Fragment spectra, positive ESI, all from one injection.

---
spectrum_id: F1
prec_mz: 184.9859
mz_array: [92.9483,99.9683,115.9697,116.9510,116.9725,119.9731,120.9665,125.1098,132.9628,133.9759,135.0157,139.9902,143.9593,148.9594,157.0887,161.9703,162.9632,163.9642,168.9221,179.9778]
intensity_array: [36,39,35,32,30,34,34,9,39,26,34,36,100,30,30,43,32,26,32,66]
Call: Reads as inorganic or metal-containing ion. A better scan would help confirm this. Estimated probability 0.78. tR 9.1 min.

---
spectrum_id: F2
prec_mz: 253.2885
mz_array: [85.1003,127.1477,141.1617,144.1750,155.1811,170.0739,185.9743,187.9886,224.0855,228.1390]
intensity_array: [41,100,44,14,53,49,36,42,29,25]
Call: Main product ions: 127.1477 C9H19+, 85.1003 C6H13+. Ion formula probably C18H37+. Some main peaks are unassigned, so the spectrum may be mixed. tR 8.9 min.

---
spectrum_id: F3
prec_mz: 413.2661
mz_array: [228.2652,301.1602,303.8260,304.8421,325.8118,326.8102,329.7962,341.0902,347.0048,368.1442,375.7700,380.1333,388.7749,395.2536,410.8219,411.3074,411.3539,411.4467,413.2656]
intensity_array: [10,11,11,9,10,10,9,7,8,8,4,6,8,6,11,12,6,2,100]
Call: Mass differences fit H2O to 395.2536. The ion is C24H38NaO4+. A better scan would help confirm this. tR 8.7 min.

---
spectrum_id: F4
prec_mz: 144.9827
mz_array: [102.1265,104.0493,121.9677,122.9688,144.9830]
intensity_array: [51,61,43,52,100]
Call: Reads as inorganic or metal-containing ion. A better scan would help confirm this. Estimated probability 0.66. tR 8.4 min.

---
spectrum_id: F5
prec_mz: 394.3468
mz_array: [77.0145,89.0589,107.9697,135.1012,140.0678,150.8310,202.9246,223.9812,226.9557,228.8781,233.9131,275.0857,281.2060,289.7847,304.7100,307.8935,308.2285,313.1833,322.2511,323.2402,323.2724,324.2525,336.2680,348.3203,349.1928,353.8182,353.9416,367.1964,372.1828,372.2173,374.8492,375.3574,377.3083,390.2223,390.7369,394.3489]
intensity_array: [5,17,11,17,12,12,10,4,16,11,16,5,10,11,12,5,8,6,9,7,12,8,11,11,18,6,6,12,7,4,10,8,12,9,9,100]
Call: No formula scored well. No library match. tR 9.0 min.

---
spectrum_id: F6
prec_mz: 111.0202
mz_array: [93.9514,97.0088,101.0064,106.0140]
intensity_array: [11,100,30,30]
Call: Ion formula probably C2H8O3P+. A better scan would help confirm this. tR 8.3 min.

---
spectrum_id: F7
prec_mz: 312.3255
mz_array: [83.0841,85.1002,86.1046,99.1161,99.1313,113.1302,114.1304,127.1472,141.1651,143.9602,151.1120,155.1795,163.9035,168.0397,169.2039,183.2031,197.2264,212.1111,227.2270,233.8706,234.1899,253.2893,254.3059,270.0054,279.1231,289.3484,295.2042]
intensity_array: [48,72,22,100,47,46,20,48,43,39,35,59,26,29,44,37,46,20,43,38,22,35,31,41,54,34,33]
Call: Fragment formulas: 197.2264 C14H29+, 155.1795 C11H23+, 127.1472 C9H19+, 99.1161 C7H15+, 85.1002 C6H13+, 83.0841 C6H11+. Ion formula probably C20H42NO+. tR 8.9 min.

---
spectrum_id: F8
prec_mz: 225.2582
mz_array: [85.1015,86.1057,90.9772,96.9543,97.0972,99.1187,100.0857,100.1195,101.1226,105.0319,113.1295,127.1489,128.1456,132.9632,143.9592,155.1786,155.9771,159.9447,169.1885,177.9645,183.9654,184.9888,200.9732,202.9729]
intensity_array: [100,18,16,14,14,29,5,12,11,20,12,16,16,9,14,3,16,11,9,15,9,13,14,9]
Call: Ion formula probably C16H33+. Some main peaks are unassigned, so the spectrum may be mixed. tR 8.3 min.

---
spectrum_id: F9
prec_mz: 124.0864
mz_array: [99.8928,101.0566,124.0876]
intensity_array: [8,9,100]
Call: Ion formula probably C6H10N3+. A better scan would help confirm this. tR 8.5 min.

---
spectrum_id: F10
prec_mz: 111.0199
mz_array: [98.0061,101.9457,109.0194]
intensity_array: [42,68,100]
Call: Ion formula probably C2H8O3P+. A better scan would help confirm this. Some main peaks are unassigned, so the spectrum may be mixed. tR 8.2 min.

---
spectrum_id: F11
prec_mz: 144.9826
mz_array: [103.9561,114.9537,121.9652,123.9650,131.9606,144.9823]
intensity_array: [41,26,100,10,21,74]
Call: Probably not a sample metabolite as such: iron adduct ion, FeC3H7NO2+. A better scan would help confirm this. Estimated probability 0.93. tR 9.3 min.

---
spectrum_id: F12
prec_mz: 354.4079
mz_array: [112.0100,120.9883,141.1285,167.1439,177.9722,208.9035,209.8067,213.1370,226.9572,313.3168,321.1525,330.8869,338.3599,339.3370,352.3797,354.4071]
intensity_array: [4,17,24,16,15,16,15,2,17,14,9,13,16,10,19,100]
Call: No formula scored well. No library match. tR 9.0 min.

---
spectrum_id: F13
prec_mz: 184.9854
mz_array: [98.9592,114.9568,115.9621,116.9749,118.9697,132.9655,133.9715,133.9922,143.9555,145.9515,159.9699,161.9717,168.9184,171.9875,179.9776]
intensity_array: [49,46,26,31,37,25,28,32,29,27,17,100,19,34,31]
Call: Reads as inorganic or metal-containing ion. A better scan would help confirm this. Estimated probability 0.78. tR 9.1 min.

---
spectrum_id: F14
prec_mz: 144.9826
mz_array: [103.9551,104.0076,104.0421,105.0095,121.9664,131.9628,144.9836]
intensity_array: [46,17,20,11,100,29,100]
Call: Reads as inorganic or metal-containing ion. Estimated probability 0.80. tR 9.4 min.

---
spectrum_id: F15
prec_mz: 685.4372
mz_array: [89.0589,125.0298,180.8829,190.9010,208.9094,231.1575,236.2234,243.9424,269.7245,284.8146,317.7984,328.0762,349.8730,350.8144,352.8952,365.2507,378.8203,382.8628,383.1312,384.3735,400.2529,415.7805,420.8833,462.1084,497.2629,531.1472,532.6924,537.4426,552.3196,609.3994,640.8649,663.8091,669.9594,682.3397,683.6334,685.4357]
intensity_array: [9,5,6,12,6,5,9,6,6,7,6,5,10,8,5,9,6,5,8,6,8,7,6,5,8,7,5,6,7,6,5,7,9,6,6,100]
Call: Ion formula probably C42H63NaO4P+. This ion alone may not settle the call. tR 9.1 min.

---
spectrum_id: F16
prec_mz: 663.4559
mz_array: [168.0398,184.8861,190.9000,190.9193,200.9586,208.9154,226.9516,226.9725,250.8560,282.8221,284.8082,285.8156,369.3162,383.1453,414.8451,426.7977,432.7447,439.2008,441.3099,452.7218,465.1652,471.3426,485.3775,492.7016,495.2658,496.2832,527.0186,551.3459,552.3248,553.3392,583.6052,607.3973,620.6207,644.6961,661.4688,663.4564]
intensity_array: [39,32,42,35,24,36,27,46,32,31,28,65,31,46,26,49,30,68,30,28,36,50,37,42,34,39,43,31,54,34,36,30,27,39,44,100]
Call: The ion is C42H64O4P+. A better scan would help confirm this. Some main peaks are unassigned, so the spectrum may be mixed. tR 9.1 min.

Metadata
Species named by the depositors: Homo sapiens
Mass spectrometer: maXis
This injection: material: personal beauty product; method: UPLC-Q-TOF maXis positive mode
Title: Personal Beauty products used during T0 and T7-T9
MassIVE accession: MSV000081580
